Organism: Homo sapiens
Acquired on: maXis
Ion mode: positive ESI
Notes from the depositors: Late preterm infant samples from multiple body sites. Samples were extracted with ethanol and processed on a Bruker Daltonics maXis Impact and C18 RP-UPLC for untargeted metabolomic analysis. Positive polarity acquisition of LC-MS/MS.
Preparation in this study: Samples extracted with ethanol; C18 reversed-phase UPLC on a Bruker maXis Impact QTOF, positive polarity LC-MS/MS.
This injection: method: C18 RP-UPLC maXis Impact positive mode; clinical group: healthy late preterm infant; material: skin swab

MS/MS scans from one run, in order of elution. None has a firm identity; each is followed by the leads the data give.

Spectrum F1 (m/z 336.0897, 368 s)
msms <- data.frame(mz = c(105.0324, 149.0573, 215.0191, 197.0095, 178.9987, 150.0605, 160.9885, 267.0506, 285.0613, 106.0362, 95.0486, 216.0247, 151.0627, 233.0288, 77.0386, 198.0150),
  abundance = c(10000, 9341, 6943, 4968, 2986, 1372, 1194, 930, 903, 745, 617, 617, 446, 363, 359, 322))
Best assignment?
Likely calcium adduct ion: CaC11H22NO8+.

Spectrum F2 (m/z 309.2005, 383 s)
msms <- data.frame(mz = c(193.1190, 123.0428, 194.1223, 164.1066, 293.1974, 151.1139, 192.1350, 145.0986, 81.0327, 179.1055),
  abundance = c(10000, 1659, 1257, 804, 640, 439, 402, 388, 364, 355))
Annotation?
Ranked ion formulas (unconfirmed): C13H29N2O6+ (score 0.14, explains 82%).

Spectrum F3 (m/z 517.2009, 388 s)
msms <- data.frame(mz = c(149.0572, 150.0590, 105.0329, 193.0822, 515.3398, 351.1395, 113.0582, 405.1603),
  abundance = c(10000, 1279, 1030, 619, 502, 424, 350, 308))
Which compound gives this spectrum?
Ion formula probably C27H33O10+. Another ion of the same compound would help confirm this. Much of the strong signal is not assigned to this ion.

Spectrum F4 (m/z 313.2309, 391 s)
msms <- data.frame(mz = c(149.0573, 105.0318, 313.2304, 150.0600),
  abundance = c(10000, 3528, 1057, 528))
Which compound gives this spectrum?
Ion formula probably C18H31O4+. What was isolated is the M+2 isotope of that ion.

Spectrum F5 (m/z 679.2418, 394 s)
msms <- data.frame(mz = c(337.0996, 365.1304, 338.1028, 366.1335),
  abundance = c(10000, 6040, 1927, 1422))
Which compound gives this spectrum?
Ranked ion formulas (unconfirmed): C36H39O13+ (score 0.15, explains 96%).

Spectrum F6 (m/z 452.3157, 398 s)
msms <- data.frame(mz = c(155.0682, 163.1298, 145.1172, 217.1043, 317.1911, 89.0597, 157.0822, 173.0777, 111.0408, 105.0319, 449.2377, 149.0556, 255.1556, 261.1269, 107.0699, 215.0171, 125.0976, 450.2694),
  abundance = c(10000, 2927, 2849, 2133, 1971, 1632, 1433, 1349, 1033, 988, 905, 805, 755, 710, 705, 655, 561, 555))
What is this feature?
Fragments with one fitting formula: 107.0699 C4H11O3+, 89.0597 C4H9O2+. Possible markers: 89.0597 (polyethylene glycol unit).

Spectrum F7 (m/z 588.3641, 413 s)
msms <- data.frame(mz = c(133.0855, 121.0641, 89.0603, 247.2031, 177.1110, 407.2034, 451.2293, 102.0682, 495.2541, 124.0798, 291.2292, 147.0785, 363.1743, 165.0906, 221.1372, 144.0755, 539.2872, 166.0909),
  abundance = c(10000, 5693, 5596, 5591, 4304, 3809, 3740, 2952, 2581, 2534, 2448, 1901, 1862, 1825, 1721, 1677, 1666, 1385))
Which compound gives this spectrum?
Fragments with one fitting formula: 89.0603 C4H9O2+. Possible markers: 89.0603 (polyethylene glycol unit).

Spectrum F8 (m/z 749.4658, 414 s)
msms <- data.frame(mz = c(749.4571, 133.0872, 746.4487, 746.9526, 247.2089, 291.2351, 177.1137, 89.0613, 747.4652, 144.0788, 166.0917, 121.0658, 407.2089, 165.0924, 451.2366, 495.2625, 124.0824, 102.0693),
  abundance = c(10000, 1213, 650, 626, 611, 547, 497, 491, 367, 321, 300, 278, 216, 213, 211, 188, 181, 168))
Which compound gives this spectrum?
Fragments with one fitting formula: 89.0613 C4H9O2+. Possible markers: 89.0613 (polyethylene glycol unit).

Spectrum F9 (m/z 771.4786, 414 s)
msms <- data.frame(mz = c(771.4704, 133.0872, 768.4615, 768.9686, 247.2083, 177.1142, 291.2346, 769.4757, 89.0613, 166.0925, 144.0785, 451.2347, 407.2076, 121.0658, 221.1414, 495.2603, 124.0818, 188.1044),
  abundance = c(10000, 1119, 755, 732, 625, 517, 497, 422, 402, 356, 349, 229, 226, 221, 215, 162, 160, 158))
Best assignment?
Fragments with one fitting formula: 89.0613 C4H9O2+. Possible markers: 89.0613 (polyethylene glycol unit).

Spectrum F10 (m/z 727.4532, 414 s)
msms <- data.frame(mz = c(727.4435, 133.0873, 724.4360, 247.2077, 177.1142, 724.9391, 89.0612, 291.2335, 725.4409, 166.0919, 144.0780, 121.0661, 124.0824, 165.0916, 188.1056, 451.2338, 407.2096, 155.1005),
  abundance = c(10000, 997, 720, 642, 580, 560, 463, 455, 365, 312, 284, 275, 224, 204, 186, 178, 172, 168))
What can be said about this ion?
Fragments with one fitting formula: 89.0612 C4H9O2+. Possible markers: 89.0612 (polyethylene glycol unit).

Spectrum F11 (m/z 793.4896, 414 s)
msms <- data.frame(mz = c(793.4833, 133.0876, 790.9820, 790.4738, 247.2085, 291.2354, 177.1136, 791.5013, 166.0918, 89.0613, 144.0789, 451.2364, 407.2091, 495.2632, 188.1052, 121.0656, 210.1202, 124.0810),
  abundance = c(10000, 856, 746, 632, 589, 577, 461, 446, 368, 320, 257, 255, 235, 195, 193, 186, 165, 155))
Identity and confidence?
Fragments with one fitting formula: 89.0613 C4H9O2+. Possible markers: 89.0613 (polyethylene glycol unit).

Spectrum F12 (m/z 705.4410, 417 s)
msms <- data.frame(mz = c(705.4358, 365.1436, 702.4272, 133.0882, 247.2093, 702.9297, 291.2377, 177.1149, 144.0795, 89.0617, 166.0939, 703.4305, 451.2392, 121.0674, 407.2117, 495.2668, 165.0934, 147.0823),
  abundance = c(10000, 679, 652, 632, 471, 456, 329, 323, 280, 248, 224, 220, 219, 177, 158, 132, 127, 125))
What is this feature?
Fragments with one fitting formula: 89.0617 C4H9O2+. Possible markers: 89.0617 (polyethylene glycol unit).

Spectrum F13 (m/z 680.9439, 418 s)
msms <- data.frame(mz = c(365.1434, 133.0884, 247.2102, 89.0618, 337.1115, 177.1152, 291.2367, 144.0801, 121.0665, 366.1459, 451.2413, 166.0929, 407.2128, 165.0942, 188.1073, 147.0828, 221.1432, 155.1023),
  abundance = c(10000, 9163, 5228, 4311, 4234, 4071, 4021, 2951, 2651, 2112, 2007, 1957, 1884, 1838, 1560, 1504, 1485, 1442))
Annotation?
Fragments with one fitting formula: 89.0618 C4H9O2+. Possible markers: 89.0618 (polyethylene glycol unit).

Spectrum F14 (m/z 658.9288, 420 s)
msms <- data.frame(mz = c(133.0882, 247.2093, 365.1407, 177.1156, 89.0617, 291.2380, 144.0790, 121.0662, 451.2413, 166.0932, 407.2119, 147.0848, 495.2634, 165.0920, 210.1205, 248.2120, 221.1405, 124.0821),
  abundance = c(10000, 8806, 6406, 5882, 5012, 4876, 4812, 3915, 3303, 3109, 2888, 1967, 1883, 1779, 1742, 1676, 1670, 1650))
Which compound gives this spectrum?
Fragments with one fitting formula: 89.0617 C4H9O2+. Possible markers: 89.0617 (polyethylene glycol unit).

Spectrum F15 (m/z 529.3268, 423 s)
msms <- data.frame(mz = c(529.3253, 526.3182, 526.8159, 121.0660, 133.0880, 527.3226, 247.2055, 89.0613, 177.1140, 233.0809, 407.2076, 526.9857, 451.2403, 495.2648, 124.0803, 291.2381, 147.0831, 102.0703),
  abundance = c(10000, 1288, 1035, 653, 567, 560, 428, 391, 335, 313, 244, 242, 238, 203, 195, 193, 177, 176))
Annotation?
Ion formula probably C26H51NaO7P+. Another ion of the same compound would help confirm this.

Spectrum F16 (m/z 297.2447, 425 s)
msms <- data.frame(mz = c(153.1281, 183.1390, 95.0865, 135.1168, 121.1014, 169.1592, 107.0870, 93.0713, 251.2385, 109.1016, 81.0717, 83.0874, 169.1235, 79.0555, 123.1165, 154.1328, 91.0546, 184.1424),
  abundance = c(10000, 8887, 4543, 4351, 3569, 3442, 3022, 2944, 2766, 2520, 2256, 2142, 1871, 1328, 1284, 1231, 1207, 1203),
  annotation = c("C10H17O+", "C11H19O2+", "C7H11+", "C10H15+", "C9H13+", "C11H21O+", "C8H11+", "C7H9+", "C17H31O+", "C8H13+", "C6H9+", "C6H11+", "C10H17O2+", "C6H7+", "C9H15+", NA, "C7H7+", NA))
What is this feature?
Ion formula C18H33O3+; adduct and structure open.

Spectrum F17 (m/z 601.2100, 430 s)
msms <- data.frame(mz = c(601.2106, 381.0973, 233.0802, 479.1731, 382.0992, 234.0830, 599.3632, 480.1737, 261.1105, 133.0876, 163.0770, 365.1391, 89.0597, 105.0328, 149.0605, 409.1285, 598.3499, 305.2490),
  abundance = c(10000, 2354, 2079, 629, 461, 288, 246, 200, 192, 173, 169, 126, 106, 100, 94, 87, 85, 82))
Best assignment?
Ranked ion formulas (unconfirmed): C22H37N2O17+ (score 0.09, explains 92%).

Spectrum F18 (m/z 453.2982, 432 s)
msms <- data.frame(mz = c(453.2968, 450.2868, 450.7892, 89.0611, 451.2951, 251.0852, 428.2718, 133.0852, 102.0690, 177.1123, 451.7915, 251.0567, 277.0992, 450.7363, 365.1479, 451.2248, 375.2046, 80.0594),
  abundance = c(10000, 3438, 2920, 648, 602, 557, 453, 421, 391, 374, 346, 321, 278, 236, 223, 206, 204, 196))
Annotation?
Ion formula probably C27H42NaO4+. Another ion of the same compound would help confirm this.

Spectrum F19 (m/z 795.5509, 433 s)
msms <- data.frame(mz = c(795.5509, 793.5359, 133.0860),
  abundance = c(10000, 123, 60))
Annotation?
Ion formula probably C39H80NaO14+. Another ion of the same compound would help confirm this.

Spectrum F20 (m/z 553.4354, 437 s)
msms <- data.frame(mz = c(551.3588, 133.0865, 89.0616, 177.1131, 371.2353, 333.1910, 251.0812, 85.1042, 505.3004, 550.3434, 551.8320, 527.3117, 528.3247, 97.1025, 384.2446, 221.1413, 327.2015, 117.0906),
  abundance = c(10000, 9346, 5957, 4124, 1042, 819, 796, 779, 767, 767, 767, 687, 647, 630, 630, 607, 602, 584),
  annotation = c(NA, "C6H13O3+", "C4H9O2+", "C8H17O4+", NA, NA, NA, NA, NA, NA, NA, NA, NA, "C7H13+", NA, "C10H21O5+", "C14H31O8+", "C6H13O2+"))
Annotation?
Likely formula C29H60O9 ([M+H]+, ion C29H61O9+). Likely class: Organooxygen compounds.
Chance of each structure for C29H60O9 [M+H]+: CCCCCCCCCCCCCOCCOCCOCCOCCOCCOCCOCCOCCO: 24% | something else: 76%

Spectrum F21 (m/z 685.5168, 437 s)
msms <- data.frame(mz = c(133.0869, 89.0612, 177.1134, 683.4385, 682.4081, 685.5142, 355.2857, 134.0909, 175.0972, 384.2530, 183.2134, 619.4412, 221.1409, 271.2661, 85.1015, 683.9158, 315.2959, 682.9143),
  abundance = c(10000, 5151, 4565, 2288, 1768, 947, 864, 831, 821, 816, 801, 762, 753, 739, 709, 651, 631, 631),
  annotation = c("C6H13O3+", "C4H9O2+", "C8H17O4+", NA, NA, "precursor", "C21H39O4+", NA, "C8H15O4+", NA, NA, "C33H63O10+", "C10H21O5+", "C17H35O2+", "C6H13+", NA, NA, NA))
What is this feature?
Likely formula C35H72O12 ([M+H]+, ion C35H73O12+). Likely class: Organooxygen compounds.
Chance of each structure for C35H72O12 [M+H]+: CCCCCCCCCCCCCOCCOCCOCCOCCOCCOCCOCCOCCOCCOCCOCCO: 42% | CC(C)CCCCCCCCCCOCCOCCOCCOCCOCCOCCOCCOCCOCCOCCOCCO: 5% | something else: 53%

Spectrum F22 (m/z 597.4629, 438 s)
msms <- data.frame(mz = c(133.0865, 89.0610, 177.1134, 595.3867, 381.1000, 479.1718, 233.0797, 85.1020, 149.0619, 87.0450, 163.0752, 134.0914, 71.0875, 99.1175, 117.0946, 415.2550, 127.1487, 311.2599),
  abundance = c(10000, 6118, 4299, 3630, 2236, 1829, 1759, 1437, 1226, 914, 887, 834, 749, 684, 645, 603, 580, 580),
  annotation = c("C6H13O3+", "C4H9O2+", "C8H17O4+", NA, NA, NA, NA, "C6H13+", "C9H9O2+", "C4H7O2+", "C10H11O2+", NA, "C5H11+", "C7H15+", NA, "C18H39O10+", "C9H19+", "C19H35O3+"))
What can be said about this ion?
Likely formula C31H64O10 ([M+H]+, ion C31H65O10+). Likely class: Organooxygen compounds. This scan alone may not settle the call.
Chance of each structure for C31H64O10 [M+H]+: CCCCCCCCCCCCCOCCOCCOCCOCCOCCOCCOCCOCCOCCO: 21% | CC(C)CCCCCCCCCCOCCOCCOCCOCCOCCOCCOCCOCCOCCO: 3% | CCCCCCCCCCC(C)COCCOCCOCCOCCOCCOCCOCCOCCOCCO: 3% | something else: 73%

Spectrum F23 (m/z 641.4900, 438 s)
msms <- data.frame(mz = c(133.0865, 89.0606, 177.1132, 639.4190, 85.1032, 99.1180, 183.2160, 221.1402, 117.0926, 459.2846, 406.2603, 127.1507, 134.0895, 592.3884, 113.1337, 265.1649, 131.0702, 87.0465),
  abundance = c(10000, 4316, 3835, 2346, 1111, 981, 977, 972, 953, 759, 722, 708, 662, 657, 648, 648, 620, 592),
  annotation = c("C6H13O3+", "C4H9O2+", "C8H17O4+", NA, "C6H13+", "C7H15+", NA, "C10H21O5+", "C6H13O2+", "C20H43O11+", NA, NA, NA, NA, "C8H17+", "C12H25O6+", "C6H11O3+", NA))
Annotation?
Tentatively C13-Alcohol-10-ethoxylate, CCCCCCCCCCCCCOCCOCCOCCOCCOCCOCCOCCOCCOCCOCCO or a related isomer (C33H68O11, [M+H]+). Likely class: Organooxygen compounds.
Chance of each structure for C33H68O11 [M+H]+: C13-Alcohol-10-ethoxylate, CCCCCCCCCCCCCOCCOCCOCCOCCOCCOCCOCCOCCOCCOCCO: 34% | CC(C)CCCCCCCCCCOCCOCCOCCOCCOCCOCCOCCOCCOCCOCCO: 3% | something else: 63%

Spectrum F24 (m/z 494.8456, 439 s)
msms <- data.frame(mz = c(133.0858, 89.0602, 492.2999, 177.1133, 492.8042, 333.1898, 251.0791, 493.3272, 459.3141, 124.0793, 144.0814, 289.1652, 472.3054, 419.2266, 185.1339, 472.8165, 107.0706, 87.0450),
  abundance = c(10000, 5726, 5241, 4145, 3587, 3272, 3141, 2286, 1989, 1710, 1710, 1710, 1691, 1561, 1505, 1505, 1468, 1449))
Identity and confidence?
Fragments with one fitting formula: 89.0602 C4H9O2+, 87.0450 C4H7O2+. Possible markers: 89.0602 (polyethylene glycol unit).

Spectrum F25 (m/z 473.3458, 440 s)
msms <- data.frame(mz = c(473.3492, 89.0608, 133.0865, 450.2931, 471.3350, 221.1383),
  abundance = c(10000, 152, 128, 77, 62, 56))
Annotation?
Ion formula probably C26H49O7+. This scan alone may not settle the call.
Chance of each structure for C26H48O7 [M+H]+: 2,2-dicyclohexyl-1,4,7,10,13,16,19-heptaoxacyclohenicosane, C1CCC(C2(C3CCCCC3)COCCOCCOCCOCCOCCOCCO2)CC1: 27% | something else: 73%
